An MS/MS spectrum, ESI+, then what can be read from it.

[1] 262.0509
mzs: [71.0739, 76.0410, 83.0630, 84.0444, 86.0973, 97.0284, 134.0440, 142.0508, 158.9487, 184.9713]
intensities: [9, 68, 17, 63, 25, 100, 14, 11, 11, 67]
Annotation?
By mass alone: 84.0444 C4H6NO+. Possible markers: 84.0444 (glutamate or glutamine fragment). The spectrum may be mixed. Observed at 7.3 min.

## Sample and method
Species: Homo sapiens
Acquired on: ABI Sciex 6600 TripleTOF
Strain: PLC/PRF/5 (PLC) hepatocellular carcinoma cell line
Material: Cultured cells
Genotype: circLARP2 knockout
Sample: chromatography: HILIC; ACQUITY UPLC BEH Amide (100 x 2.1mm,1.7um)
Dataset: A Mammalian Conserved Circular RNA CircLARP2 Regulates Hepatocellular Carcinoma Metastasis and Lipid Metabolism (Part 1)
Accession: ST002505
